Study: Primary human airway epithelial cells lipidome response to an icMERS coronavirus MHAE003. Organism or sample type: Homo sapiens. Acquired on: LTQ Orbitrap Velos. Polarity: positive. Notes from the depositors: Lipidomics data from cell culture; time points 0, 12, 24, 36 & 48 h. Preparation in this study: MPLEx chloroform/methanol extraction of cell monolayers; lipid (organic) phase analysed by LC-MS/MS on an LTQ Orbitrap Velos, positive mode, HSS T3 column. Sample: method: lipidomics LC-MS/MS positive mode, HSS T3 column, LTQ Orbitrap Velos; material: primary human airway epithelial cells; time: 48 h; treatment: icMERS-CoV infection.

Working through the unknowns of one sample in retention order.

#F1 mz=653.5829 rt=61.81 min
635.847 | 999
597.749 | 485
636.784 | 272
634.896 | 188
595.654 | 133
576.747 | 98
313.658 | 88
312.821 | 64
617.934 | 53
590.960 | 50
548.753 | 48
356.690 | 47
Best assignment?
Reads as inorganic or metal-containing ion.

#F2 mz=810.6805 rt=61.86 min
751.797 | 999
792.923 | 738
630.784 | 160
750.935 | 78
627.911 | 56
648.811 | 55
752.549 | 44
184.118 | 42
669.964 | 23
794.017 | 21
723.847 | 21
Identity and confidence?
Ion formula probably C48H92NO8+. Some main peaks are unassigned, so the spectrum may be mixed.

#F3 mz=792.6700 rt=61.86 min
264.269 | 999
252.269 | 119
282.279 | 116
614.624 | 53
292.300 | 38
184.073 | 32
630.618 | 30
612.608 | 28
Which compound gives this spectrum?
Probably HexCer 42:2;O2, C48H91NO8, as [M+H-H2O]+.
Peak assignments: 252.269: C17H34N+; 264.269: C18H34N+; 282.279: C18H36NO+; 614.624: C42H80NO+

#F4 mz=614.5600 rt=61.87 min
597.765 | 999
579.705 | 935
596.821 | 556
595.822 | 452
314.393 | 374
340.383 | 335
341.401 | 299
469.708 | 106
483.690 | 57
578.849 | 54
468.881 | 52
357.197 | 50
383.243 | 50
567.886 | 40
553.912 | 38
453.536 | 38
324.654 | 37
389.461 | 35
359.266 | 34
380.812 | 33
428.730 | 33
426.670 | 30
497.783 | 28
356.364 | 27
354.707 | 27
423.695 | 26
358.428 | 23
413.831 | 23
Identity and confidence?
Reads as inorganic or metal-containing ion.

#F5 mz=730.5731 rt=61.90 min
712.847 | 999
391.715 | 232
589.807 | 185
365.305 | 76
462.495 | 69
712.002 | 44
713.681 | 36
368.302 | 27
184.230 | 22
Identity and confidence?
Ion formula probably C41H81NO7P+. Some main peaks are unassigned, so the spectrum may be mixed.

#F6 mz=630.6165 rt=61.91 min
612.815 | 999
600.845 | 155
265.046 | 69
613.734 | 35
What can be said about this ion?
Ion formula C42H80NO2+; adduct and structure open. This scan alone may not settle the call. Some main peaks are unassigned, so the spectrum may be mixed.

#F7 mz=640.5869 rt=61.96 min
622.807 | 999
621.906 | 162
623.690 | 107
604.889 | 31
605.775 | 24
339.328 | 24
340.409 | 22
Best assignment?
Ion formula probably C39H78NO5+. Some main peaks are unassigned, so the spectrum may be mixed.

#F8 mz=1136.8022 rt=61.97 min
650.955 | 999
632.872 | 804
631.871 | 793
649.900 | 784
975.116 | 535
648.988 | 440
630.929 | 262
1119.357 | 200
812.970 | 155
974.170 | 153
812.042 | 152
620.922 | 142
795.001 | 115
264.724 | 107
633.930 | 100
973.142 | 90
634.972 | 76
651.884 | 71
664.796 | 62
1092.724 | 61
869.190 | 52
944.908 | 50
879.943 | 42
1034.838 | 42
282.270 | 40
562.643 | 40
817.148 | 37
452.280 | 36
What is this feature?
Ion formula probably C60H114NO18+. This ion alone may not settle the call. Some main peaks are unassigned, so the spectrum may be mixed.

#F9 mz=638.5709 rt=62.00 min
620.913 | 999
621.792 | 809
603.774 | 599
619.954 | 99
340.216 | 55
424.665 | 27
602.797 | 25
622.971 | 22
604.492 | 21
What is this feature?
Ion formula C39H76NO5+; adduct and structure open. This scan alone may not settle the call. Some main peaks are unassigned, so the spectrum may be mixed.

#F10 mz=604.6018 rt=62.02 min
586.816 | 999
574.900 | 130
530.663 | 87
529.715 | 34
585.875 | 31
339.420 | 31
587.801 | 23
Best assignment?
Reads as inorganic or metal-containing ion.

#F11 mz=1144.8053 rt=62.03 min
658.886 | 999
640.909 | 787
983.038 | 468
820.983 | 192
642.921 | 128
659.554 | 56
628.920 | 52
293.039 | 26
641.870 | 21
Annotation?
Ion formula probably C62H114NO17+. This scan alone may not settle the call. Some main peaks are unassigned, so the spectrum may be mixed.

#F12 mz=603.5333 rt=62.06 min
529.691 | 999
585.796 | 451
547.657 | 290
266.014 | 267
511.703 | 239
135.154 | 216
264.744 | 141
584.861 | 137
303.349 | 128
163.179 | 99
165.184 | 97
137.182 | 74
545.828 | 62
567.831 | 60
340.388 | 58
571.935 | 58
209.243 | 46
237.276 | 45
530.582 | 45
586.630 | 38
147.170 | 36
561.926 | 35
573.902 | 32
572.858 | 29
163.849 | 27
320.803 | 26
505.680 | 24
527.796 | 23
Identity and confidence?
Reads as inorganic or metal-containing ion.

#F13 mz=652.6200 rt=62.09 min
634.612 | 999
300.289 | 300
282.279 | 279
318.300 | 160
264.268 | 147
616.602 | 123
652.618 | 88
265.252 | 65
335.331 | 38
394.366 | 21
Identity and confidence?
Tentatively the lipid Cer 41:1;O3 (C41H81NO4, [M+H]+).
Peak assignments: 264.268: C18H34N+; 265.252: C18H33O+; 282.279: C18H36NO+; 300.289: C18H38NO2+; 318.300: C18H40NO3+; 616.602: C41H78NO2+; 634.612: C41H80NO3+; 652.618: precursor

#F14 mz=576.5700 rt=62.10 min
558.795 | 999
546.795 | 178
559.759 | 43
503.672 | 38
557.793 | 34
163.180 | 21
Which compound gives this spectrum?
Reads as inorganic or metal-containing ion.

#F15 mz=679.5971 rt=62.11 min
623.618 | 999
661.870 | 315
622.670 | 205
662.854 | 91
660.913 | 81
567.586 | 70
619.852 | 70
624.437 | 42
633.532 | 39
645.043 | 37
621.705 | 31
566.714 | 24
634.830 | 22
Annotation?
Reads as inorganic or metal-containing ion.
